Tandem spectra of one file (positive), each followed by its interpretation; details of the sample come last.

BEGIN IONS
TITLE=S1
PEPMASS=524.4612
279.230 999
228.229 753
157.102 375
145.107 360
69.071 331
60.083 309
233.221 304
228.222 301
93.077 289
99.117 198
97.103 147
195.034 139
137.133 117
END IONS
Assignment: Fragments with one fitting formula: 157.102 C12H13+, 99.117 C7H15+, 97.103 C7H13+, 69.071 C5H9+. No confident formula. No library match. RT = 8.0 min

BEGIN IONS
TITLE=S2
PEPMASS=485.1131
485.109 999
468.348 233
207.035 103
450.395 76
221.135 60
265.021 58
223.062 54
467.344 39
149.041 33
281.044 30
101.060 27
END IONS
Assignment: Reads as siloxane background ion. A better scan would help confirm this. (p = 0.93). RT = 8.1 min

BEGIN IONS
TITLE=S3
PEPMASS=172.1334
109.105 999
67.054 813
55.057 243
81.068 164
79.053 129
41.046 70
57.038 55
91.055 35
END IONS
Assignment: Composition C9H18NO2+; not identified further. A better scan would help confirm this. Some main peaks are unassigned, so the spectrum may be mixed. RT = 8.0 min

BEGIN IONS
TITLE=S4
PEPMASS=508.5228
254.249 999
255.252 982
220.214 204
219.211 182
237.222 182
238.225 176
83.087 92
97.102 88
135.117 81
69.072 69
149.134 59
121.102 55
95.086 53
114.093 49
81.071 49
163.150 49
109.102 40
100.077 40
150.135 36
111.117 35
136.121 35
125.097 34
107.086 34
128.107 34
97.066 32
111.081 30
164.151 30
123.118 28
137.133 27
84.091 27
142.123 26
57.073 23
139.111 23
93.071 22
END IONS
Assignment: Fragments with one fitting formula: 149.134 C11H17+, 135.117 C10H15+, 121.102 C9H13+, 97.102 C7H13+, 95.086 C7H11+, 83.087 C6H11+. No confident formula. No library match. RT = 8.1 min

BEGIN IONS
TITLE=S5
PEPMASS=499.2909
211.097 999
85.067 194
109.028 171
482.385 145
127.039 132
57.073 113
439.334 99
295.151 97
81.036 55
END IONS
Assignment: Ion formula probably C26H43O9+. (p = 0.83). RT = 8.1 min.
Ranked candidates for C26H44O10 [M+H-H2O]+: CC(C)CC(=O)OCC1OC(O)C(OC(=O)CC(C)C)C(OC(=O)CC(C)C)C1OC(=O)CC(C)C 0.13; CC(C)CC(=O)OCC1OC(OC(=O)CC(C)C)C(OC(=O)CC(C)C)C(OC(=O)CC(C)C)C1O 0.11; CC(C)(C)C(=O)OCC(O)C1OC(OC(=O)C(C)(C)C)C(OC(=O)C(C)(C)C)C1OC(=O)C(C)(C)C 0.11; none of these 0.65
Fragment ions: m/z 211.097 C11H15O4+; m/z 127.039 C6H7O3+; m/z 109.028 C6H5O2+; m/z 85.067 C5H9O+

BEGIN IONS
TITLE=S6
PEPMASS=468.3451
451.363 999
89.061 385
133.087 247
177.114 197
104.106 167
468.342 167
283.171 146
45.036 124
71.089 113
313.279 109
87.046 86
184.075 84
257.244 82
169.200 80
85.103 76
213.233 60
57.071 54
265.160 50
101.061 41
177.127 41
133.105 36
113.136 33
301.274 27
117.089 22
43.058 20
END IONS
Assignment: Ion formula probably C23H51NO6P+. A better scan would help confirm this. RT = 8.0 min

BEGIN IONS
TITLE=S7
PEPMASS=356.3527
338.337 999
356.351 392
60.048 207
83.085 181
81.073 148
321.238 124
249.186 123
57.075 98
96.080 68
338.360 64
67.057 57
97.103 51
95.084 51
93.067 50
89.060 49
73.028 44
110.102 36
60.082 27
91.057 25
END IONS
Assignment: Composition C22H46NO2+; not identified further. RT = 8.1 min

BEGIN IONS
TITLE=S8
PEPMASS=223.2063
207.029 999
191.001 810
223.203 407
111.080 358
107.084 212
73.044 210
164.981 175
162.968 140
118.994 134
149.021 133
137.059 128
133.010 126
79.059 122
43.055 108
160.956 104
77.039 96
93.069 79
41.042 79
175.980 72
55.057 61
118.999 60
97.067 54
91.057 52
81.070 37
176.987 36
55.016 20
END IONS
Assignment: Ion formula probably C15H27O+. Some main peaks are unassigned, so the spectrum may be mixed. RT = 8.0 min

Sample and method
Source given for the study: unidentified soil organisms
Acquired on: TripleTOF 5600
Method: positive mode, TripleTOF 5600
Material: soil
Project: Nitrogen deposition soil samples
Tags: untargeted soil metabolomics
